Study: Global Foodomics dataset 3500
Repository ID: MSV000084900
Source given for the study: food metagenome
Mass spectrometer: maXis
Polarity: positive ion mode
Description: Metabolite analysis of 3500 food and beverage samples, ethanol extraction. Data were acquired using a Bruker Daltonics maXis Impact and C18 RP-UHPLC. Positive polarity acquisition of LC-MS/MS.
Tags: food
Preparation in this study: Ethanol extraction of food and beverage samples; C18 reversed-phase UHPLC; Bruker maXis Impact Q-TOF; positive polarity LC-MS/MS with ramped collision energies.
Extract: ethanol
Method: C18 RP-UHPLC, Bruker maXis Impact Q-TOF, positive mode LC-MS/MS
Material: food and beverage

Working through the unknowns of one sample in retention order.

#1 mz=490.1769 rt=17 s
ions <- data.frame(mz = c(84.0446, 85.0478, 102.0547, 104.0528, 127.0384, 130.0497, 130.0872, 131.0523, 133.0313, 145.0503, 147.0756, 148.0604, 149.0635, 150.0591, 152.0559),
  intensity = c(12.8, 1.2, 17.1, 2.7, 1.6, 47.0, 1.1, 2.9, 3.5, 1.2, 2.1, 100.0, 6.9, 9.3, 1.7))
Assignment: Probably not a sample metabolite as such: magnesium adduct ion, MgC17H30N4O11+.

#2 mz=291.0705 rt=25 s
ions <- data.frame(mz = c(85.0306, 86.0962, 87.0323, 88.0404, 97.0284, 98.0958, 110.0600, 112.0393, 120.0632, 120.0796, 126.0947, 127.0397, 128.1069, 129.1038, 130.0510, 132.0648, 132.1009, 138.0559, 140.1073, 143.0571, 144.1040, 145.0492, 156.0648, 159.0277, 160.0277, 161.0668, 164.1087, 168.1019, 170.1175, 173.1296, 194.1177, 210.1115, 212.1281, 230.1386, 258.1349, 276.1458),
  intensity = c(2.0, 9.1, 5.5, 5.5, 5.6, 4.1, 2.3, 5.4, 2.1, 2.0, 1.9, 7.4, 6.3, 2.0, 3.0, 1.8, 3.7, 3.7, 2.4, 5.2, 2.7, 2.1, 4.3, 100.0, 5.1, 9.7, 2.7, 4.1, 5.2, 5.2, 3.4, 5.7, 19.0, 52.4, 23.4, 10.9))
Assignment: Likely Inosine, O=c1nc[nH]c2c1ncn2C1OC(CO)C(O)C1O (C10H12N4O5, [M+Na]+). Much of the strong signal is not assigned to this ion.

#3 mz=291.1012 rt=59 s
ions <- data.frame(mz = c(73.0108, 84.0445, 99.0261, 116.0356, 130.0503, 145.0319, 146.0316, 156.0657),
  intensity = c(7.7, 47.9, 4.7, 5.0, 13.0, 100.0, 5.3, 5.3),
  annotation = c("C3H5S+", "C4H6NO+", "C5H7S+ loss of C6H12N2O5", NA, "C5H8NO3+ loss of C6H11NO2S", "C6H9O2S+ loss of C5H10N2O3", NA, "C7H10NO3+ loss of C4H9NO2S"))
Assignment: Likely Glutamyl-S-allylcysteine, C=CCSCC(NC(=O)CCC(N)C(=O)O)C(=O)O (C11H18N2O5S, [M+H]+). Likely class: Carboxylic acids and derivatives.
Chance of each structure for C11H18N2O5S [M+H]+: Glutamyl-S-allylcysteine, C=CCSCC(NC(=O)CCC(N)C(=O)O)C(=O)O: 0.83 | something else: 0.17

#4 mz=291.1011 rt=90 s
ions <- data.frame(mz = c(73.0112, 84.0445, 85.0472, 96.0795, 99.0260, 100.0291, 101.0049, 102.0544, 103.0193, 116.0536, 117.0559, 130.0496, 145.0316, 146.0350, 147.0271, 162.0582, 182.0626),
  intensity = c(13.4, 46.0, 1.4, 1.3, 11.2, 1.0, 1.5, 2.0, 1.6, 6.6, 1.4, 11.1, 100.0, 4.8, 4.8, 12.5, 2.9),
  annotation = c("C3H5S+", "C4H6NO+", NA, NA, "C5H7S+ loss of C6H12N2O5", NA, NA, NA, NA, "C5H10NS+ loss of C6H9NO5", NA, "C5H8NO3+ loss of C6H11NO2S", "C6H9O2S+ loss of C5H10N2O3", NA, "C9H7S+ loss of C2H12N2O5", "C6H12NO2S+ loss of C5H7NO3", NA))
Assignment: Tentatively CC=CSCC(NC(=O)CCC(N)C(=O)O)C(=O)O (C11H18N2O5S, [M+H]+). Likely class: Carboxylic acids and derivatives.
Chance of each structure for C11H18N2O5S [M+H]+: CC=CSCC(NC(=O)CCC(N)C(=O)O)C(=O)O: 0.64 | something else: 0.36

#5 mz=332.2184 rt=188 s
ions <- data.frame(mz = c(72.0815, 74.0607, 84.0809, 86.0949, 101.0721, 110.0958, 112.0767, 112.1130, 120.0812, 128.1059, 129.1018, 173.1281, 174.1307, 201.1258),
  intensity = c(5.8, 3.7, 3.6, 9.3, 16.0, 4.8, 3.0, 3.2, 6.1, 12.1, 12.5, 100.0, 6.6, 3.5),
  annotation = c("C4H10N+", NA, NA, NA, NA, "C7H12N+", NA, NA, "C8H10N+", NA, "C6H13N2O+", "C8H17N2O2+ loss of C7H13NO3", NA, NA))
Assignment: C15H30N3O5+; most likely C15H29N3O5 as [M+H]+. No structure assigned. Likely class: Carboxylic acids and derivatives.
Chance of each structure for C15H29N3O5 [M+H]+: Thr-Val-Ile, CCC(C)C(NC(=O)C(NC(=O)C(N)C(C)O)C(C)C)C(=O)O: 0.19 | Thr-Val-Leu, CC(C)CC(NC(=O)C(NC(=O)C(N)C(C)O)C(C)C)C(=O)O: 0.17 | something else: 0.64

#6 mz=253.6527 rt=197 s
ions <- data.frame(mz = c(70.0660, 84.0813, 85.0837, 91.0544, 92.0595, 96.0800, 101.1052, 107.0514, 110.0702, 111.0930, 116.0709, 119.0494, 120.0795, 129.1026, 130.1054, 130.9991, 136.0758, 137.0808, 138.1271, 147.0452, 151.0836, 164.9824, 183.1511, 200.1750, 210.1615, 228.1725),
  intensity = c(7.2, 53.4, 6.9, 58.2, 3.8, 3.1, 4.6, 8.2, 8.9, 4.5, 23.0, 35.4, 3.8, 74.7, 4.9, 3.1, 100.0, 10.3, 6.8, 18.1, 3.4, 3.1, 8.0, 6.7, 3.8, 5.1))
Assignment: No confident match or formula.

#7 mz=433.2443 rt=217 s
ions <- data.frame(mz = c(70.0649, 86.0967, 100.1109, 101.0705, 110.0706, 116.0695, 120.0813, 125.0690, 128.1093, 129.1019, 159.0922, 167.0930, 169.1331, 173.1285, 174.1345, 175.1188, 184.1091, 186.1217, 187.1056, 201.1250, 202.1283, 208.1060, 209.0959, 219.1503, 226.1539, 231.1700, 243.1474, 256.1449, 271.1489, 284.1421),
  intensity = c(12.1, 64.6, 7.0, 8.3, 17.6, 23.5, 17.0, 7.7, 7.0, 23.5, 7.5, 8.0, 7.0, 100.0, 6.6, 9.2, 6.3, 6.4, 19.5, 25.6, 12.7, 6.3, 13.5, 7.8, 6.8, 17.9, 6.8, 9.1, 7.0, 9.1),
  annotation = c("C4H8N+", "C5H12N+", NA, "C4H9N2O+", "C5H8N3+", NA, "C8H10N+", NA, NA, "C6H13N2O+", "C10H11N2+", "C7H11N4O+", "C9H17N2O+", "C8H17N2O2+", NA, "C6H15N4O2+", NA, NA, NA, "C12H15N3+•", NA, NA, "C15H13O+", NA, "C11H20N3O2+", "C11H23N2O3+", NA, "C15H18N3O+ loss of C7H15NO4", NA, NA))
Assignment: Likely CC(NC(=O)C(NC(=O)C(N)Cc1ccccc1)C(C)C)C(=O)N1CCCC1C(=O)O or a close isomer (C22H32N4O5, [M+H]+). Likely class: Polypeptides. This scan alone may not settle the call.
Chance of each structure for C22H32N4O5 [M+H]+: CC(NC(=O)C(NC(=O)C(N)Cc1ccccc1)C(C)C)C(=O)N1CCCC1C(=O)O: 0.72 | something else: 0.28

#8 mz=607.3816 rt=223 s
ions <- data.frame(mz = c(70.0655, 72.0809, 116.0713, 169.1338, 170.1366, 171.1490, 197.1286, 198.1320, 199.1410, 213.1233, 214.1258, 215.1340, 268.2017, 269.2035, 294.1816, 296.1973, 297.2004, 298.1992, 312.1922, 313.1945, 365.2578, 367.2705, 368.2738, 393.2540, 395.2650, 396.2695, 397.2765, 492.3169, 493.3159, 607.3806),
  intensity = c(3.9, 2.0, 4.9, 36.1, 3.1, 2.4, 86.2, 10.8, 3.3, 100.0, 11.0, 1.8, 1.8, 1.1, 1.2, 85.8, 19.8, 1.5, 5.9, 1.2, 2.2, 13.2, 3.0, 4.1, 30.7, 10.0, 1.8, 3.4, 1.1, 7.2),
  annotation = c(NA, NA, "C5H10NO2+", "C9H17N2O+", NA, NA, "C10H17N2O2+", NA, NA, "C10H17N2O3+", NA, NA, NA, NA, NA, "C15H26N3O3+", NA, NA, "C15H26N3O4+", NA, NA, "C19H35N4O3+", NA, NA, "C20H35N4O4+", NA, NA, NA, NA, "C30H51N6O7+ (precursor)"))
Assignment: [M+H]+ of C30H50N6O7; a weak lead is CC(C)C(NC(=O)C1CCCN1)C(=O)NC(C(=O)NC(C(=O)N1CCCC1C(=O)N1CCCC1C(=O)O)C(C)C)C(C)C or something close to it. Likely class: Polypeptides.
Chance of each structure for C30H50N6O7 [M+H]+: CC(C)C(NC(=O)C1CCCN1)C(=O)NC(C(=O)NC(C(=O)N1CCCC1C(=O)N1CCCC1C(=O)O)C(C)C)C(C)C: 0.65 | CC(C)C(N)C(=O)N1CCCC1C(=O)NC(C(=O)NC(C(=O)N1CCCC1C(=O)N1CCCC1C(=O)O)C(C)C)C(C)C (in silico): 0.04 | something else: 0.31

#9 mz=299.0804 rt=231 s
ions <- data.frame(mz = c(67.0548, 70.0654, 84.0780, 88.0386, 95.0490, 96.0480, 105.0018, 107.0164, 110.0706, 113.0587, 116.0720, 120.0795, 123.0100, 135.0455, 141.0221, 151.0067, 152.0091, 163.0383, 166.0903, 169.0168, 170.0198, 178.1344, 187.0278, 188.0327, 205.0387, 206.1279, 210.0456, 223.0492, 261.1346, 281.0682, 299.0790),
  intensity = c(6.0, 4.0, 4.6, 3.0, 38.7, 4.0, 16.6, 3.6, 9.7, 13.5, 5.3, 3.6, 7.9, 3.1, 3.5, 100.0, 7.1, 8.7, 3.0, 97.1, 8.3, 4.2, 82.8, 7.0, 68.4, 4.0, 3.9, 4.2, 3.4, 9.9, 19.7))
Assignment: Probably not a sample metabolite as such: calcium adduct ion, CaC12H19O6+.

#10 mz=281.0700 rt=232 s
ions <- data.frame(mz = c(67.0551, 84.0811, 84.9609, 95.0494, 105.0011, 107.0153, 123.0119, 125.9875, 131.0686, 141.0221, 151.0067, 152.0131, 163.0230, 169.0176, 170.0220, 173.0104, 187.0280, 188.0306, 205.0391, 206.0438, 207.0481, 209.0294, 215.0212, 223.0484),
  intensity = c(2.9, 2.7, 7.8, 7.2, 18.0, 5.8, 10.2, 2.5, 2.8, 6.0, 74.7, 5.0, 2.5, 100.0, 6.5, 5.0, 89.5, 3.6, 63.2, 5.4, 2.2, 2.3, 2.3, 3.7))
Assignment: Probably not a sample metabolite as such: calcium adduct ion, CaC12H17O5+.

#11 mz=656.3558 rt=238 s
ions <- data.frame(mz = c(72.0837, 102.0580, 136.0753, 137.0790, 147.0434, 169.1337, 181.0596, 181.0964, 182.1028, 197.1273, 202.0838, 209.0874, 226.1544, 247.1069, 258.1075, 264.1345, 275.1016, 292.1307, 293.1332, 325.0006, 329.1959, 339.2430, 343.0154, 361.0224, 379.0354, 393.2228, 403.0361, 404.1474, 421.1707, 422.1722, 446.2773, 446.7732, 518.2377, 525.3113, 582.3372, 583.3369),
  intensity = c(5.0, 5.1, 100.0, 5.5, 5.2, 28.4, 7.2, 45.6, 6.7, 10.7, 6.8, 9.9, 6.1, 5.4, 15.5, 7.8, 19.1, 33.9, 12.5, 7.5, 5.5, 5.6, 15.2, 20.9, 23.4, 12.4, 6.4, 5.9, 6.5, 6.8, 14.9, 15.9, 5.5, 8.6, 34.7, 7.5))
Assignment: Fragments with one fitting formula: 169.1337 C9H17N2O+, 136.0753 C8H10NO+.

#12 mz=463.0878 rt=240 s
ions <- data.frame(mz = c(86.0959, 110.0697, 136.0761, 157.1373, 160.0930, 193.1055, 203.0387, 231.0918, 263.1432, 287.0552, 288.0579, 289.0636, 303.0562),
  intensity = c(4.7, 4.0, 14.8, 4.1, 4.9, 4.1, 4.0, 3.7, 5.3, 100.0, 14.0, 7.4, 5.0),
  annotation = c(NA, NA, NA, NA, NA, NA, NA, NA, NA, "C15H11O6+ loss of C6H8O6", NA, NA, NA))
Assignment: Ion formula C21H19O12+; adduct and structure open. Likely class: Flavonoids. This scan alone may not settle the call.
Chance of each structure: O=C(O)C1OC(Oc2cc3c(O)cc(O)cc3[o+]c2-c2ccc(O)c(O)c2)C(O)C(O)C1O as [M]+: 0.09 | O=C(O)C1OC(Oc2cc(O)c3cc(O)c(-c4ccc(O)c(O)c4)[o+]c3c2)C(O)C(O)C1O as [M]+: 0.05 | Luteolin 7-glucuronide, O=C(O)C1OC(Oc2cc(O)c3c(=O)cc(-c4ccc(O)c(O)c4)oc3c2)C(O)C(O)C1O as [M+H]+: 0.03 | something else: 0.83

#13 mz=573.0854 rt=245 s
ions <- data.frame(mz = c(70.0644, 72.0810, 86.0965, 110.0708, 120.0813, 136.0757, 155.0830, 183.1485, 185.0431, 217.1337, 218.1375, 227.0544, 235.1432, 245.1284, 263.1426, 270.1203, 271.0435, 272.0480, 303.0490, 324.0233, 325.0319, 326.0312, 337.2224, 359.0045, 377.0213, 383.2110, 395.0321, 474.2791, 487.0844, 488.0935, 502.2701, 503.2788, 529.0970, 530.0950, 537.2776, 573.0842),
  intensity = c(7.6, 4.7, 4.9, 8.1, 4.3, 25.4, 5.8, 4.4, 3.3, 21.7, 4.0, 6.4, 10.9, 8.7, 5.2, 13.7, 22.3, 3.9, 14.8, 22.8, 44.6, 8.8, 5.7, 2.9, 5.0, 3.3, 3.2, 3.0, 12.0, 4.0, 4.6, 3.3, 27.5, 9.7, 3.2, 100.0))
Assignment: Mass differences fit C3H2O3 to 487.0844. Fragments with one fitting formula: 136.0757 C8H10NO+, 110.0708 C5H8N3+, 86.0965 C5H12N+, 72.0810 C4H10N+.

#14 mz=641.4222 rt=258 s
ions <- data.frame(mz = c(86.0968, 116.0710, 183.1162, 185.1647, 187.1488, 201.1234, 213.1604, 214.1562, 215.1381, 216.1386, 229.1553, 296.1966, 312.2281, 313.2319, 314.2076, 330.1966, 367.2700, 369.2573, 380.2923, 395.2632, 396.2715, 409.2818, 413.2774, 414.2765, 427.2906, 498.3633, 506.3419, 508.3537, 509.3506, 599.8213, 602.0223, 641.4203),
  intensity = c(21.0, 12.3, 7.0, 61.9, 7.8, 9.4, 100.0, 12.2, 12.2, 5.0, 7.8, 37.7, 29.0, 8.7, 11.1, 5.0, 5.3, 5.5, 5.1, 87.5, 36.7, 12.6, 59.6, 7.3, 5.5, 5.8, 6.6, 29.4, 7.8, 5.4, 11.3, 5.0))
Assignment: Fragments with one fitting formula: 116.0710 C5H10NO2+, 86.0968 C5H12N+.

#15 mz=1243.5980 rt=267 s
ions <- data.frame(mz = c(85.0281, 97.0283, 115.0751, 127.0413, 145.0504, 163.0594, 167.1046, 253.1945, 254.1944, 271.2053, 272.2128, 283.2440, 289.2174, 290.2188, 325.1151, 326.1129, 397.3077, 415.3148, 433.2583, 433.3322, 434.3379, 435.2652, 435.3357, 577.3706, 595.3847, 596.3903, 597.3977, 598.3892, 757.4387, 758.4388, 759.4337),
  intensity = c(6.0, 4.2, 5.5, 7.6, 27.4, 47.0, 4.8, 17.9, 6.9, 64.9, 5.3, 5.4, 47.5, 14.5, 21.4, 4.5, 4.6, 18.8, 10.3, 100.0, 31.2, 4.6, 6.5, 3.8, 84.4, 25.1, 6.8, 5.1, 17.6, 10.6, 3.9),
  annotation = c("C4H5O2+", "C5H5O2+", "C6H11O2+", NA, "C6H9O4+", "C6H11O5+", NA, "C19H25+", NA, "C19H27O+", NA, NA, NA, NA, NA, NA, NA, NA, "C25H37O6+", "C27H45O4+", NA, NA, NA, NA, NA, NA, NA, NA, "C39H65O14+", NA, NA))
Assignment: [M+H]+ of C57H94O29; a weak lead is CC1CCC2(OC1)OC1CC3C4CCC5CC(OC6OC(CO)C(O)C(OC7OC(CO)C(OC8OC(CO)C(O)C(OC9OC(CO)C(O)C(O)C9O)C8OC8OC(CO)C(O)C(O)C8O)C(O)C7O)C6O)C(O)CC5(C)C4CCC3(C)C1C2C or something close to it. Likely class: Steroids and steroid derivatives.

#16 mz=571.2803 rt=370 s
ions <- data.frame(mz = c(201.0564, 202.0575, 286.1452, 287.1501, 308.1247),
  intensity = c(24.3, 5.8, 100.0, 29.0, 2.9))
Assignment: Ion formula C34H39N2O6+; adduct and structure open.
